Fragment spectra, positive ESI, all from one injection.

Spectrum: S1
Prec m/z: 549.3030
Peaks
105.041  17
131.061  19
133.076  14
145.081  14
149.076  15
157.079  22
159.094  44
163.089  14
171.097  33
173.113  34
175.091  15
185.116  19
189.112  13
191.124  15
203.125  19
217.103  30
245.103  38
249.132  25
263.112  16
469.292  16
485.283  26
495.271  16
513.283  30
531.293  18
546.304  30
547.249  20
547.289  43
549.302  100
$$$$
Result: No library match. No confident formula. Losses from the precursor: 3 H2O to 495.271. By mass alone: 133.076 C8H9N2+. RT = 194 s

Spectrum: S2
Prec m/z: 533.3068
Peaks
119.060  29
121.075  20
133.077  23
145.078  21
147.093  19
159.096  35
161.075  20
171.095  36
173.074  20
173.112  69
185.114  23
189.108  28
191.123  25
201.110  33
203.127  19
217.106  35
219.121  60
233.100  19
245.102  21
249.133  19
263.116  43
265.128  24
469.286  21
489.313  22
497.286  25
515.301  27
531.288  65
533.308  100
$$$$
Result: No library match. No confident formula. Losses from the precursor: 2 H2O to 497.286. RT = 199 s

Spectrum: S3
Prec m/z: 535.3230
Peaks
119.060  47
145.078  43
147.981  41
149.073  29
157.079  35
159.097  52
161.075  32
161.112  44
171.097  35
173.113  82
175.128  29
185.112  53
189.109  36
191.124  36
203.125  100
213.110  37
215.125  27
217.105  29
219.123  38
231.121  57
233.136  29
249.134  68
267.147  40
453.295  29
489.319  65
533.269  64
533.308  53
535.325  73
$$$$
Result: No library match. No confident formula. By mass alone: 119.060 C7H7N2+. RT = 203 s

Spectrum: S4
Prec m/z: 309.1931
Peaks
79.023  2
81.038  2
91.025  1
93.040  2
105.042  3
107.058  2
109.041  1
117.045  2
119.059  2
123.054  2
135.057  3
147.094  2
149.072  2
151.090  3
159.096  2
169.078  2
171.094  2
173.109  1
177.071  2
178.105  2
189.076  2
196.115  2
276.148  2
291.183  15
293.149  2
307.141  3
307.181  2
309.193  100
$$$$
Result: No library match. No confident formula. Losses from the precursor: H2O to 291.183. By mass alone: 117.045 C7H5N2+. RT = 206 s

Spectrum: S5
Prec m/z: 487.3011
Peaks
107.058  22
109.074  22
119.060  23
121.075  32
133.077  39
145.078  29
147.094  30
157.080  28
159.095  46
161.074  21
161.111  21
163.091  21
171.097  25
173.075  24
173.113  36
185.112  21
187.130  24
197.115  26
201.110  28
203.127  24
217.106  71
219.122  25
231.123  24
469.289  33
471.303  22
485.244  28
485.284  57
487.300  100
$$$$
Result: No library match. No confident formula. Losses from the precursor: H2O to 469.289. By mass alone: 119.060 C7H7N2+. RT = 213 s

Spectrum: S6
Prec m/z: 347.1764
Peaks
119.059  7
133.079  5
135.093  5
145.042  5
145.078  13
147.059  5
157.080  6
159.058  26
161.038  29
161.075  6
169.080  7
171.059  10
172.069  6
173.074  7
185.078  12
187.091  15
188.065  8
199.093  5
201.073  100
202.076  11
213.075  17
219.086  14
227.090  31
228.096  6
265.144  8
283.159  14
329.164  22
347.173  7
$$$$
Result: Ion formula probably C22H23N2O2+. Another ion of the same compound would help confirm this. Much of the strong signal is not assigned to this ion. RT = 215 s

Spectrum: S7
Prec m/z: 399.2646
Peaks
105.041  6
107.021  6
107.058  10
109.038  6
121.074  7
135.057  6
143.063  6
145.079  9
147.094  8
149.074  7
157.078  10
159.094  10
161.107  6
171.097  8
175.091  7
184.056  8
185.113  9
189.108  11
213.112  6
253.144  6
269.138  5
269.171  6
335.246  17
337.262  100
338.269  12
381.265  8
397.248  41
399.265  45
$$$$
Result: Ion formula probably C24H35N2O3+. This scan alone may not settle the call. RT = 215 s

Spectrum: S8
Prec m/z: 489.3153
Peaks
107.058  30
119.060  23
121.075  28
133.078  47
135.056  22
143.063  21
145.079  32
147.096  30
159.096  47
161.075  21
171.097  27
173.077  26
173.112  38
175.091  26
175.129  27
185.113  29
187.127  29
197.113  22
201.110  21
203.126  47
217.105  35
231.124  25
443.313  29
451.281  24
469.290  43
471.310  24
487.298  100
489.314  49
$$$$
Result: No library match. No confident formula. RT = 215 s

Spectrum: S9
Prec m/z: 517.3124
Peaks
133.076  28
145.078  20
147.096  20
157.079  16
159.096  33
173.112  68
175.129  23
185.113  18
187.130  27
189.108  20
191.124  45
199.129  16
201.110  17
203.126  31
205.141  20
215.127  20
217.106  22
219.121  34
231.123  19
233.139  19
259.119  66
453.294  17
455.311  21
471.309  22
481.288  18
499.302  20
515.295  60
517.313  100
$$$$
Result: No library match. No confident formula. Losses from the precursor: H2O to 499.302, CH2O2 + H2O to 453.294. By mass alone: 133.076 C8H9N2+. RT = 225 s

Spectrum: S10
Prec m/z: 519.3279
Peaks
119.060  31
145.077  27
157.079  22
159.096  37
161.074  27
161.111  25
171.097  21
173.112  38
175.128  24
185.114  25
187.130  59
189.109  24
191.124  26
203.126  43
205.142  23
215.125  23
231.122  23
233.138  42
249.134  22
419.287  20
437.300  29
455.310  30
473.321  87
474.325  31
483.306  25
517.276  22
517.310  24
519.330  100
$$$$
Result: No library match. No confident formula. Losses from the precursor: 2 H2O to 483.306, CH2O2 to 473.321, CH2O2 + H2O to 455.310. RT = 228 s

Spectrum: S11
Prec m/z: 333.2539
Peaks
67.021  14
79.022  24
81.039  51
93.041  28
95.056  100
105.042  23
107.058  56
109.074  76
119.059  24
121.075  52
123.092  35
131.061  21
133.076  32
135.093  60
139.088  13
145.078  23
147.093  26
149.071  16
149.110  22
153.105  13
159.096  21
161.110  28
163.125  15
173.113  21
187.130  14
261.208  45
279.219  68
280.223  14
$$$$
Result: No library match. No confident formula. By mass alone: 133.076 C8H9N2+, 131.061 C8H7N2+, 123.092 C7H11N2+. RT = 228 s

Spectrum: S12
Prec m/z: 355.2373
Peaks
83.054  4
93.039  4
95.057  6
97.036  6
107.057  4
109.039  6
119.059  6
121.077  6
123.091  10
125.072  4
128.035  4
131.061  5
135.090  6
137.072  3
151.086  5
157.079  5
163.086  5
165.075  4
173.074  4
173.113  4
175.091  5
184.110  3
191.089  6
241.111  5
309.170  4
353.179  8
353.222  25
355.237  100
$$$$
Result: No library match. No confident formula. By mass alone: 151.086 C8H11N2O+, 123.091 C7H11N2+. RT = 230 s

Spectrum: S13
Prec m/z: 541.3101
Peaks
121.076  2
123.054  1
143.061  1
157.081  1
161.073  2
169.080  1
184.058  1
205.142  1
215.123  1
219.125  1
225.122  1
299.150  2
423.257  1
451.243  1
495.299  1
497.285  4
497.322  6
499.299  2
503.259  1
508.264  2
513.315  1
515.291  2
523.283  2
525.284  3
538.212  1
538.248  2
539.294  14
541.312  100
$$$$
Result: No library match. No confident formula. Losses from the precursor: C2H2O to 499.299. By mass alone: 121.076 C7H9N2+. RT = 232 s

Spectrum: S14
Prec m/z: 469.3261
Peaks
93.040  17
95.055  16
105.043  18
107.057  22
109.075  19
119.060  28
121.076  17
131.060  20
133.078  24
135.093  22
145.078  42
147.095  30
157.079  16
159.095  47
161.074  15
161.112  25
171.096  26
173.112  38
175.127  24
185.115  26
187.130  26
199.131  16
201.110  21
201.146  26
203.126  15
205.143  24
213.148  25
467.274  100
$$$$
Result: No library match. No confident formula. By mass alone: 131.060 C8H7N2+, 121.076 C7H9N2+, 119.060 C7H7N2+. RT = 243 s

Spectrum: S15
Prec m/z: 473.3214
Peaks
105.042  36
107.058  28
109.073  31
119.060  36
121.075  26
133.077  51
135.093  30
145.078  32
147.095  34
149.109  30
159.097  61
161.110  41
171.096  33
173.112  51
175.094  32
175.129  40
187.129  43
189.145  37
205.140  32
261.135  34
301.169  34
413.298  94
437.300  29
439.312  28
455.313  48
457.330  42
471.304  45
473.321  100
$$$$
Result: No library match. No confident formula. Losses from the precursor: 2 H2O to 437.300, C2H4O2 to 413.298. By mass alone: 119.060 C7H7N2+. RT = 245 s

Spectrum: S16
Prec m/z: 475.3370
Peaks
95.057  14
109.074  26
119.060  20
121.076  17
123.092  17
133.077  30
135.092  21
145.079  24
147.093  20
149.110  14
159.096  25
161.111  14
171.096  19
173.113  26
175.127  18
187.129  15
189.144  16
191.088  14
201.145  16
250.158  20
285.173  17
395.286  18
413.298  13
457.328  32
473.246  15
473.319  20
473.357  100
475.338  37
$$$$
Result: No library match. No confident formula. By mass alone: 123.092 C7H11N2+, 121.076 C7H9N2+, 119.060 C7H7N2+. RT = 250 s

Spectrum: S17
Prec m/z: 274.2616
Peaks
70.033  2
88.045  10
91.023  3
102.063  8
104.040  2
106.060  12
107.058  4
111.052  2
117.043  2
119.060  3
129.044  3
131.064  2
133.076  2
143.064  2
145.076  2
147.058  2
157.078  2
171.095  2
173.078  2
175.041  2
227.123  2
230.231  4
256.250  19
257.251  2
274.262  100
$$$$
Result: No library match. No confident formula. Losses from the precursor: H2O to 256.250. RT = 256 s

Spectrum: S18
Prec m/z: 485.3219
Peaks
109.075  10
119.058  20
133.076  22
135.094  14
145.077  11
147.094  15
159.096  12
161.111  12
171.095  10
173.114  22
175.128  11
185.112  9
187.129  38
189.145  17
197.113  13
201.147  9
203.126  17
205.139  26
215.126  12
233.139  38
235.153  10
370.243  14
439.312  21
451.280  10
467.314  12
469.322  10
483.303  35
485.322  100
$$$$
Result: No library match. No confident formula. By mass alone: 133.076 C8H9N2+. RT = 258 s

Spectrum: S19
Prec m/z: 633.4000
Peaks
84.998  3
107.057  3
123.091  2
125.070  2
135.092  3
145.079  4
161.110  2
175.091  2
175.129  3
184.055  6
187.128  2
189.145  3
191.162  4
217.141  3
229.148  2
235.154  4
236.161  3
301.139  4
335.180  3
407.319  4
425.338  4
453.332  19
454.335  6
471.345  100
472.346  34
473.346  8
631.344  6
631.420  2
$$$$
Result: Ion formula probably C36H57O9+. Another ion of the same compound would help confirm this. RT = 259 s

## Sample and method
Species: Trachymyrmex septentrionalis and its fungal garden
Acquired on: impact HD
Extract: dichloromethane:methanol 2:1
Material: fungus garden
Latitude and longitude as deposited: 39.87 N, 74.53 W
Title: Trachymyrmex septentrionalis fungus gardens - NJ2017-NC2019
